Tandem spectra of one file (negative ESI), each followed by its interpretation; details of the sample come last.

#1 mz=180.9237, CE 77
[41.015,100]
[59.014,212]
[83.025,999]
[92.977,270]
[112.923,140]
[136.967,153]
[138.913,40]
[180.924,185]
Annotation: Formula: undetermined. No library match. Retention time: 3.6 min.

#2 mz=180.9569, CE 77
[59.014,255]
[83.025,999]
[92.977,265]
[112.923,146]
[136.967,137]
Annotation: Formula: undetermined. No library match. The spectrum may be mixed. Retention time: 3.7 min.

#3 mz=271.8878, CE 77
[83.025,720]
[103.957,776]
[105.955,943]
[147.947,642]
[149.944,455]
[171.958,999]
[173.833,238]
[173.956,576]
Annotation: Reads as inorganic or metal-containing ion. Confidence 0.80. The spectrum may be mixed. Retention time: 3.6 min.

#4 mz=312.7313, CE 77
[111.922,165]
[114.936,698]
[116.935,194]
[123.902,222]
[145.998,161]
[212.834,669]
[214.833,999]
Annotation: Reads as inorganic or metal-containing ion. Confidence 0.80. Retention time: 3.6 min.

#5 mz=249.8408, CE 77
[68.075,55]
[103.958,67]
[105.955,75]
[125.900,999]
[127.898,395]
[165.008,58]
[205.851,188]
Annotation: Reads as inorganic or metal-containing ion. Confidence 0.80. Retention time: 3.7 min.

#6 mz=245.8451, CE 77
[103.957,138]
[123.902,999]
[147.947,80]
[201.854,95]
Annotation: Reads as inorganic or metal-containing ion. Confidence 0.80. Retention time: 3.7 min.

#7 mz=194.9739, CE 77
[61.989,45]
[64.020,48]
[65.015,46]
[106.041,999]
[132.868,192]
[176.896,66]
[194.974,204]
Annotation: Reads as inorganic or metal-containing ion. A better scan would help confirm this. Confidence 0.78. Retention time: 3.7 min.

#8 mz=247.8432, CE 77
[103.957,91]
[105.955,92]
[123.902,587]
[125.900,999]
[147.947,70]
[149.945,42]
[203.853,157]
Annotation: Reads as inorganic or metal-containing ion. Confidence 0.80. Retention time: 3.7 min.

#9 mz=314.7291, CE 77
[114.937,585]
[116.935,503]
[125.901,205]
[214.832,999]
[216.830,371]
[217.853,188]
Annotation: Reads as inorganic or metal-containing ion. Confidence 0.80. Retention time: 3.7 min.

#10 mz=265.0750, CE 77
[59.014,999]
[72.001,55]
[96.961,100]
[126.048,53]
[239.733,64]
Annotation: Ion C10H17O6S-, likely [M-H]- of C10H18O6S; structure open. Confidence 0.79. Retention time: 3.7 min.
Peaks:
m/z 96.961 HO4S-
m/z 59.014 C2H3O2-

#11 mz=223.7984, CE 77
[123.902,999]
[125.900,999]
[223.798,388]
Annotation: Reads as inorganic or metal-containing ion. A better scan would help confirm this. Confidence 0.78. Retention time: 3.6 min.

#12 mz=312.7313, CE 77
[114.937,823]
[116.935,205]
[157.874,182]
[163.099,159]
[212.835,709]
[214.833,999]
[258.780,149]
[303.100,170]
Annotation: Reads as inorganic or metal-containing ion. Confidence 0.80. Retention time: 3.7 min.

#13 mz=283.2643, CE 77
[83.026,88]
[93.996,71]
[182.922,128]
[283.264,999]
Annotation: Ion formula probably C18H35O2-. Retention time: 3.6 min.

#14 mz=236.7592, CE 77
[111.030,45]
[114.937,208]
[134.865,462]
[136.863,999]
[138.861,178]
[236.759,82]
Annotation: Reads as inorganic or metal-containing ion. Confidence 0.80. Retention time: 3.7 min.

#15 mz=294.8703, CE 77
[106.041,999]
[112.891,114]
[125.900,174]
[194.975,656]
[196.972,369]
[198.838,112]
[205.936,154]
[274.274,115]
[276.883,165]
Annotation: Reads as inorganic or metal-containing ion. Confidence 0.80. Retention time: 3.6 min.

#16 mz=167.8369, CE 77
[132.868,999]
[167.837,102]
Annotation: Reads as inorganic or metal-containing ion. Confidence 0.65. Retention time: 3.6 min.

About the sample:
Mass spectrometer: Thermo Orbitrap Exploris 240
Run type: blank
Sample: material: Bacterial cells
Study: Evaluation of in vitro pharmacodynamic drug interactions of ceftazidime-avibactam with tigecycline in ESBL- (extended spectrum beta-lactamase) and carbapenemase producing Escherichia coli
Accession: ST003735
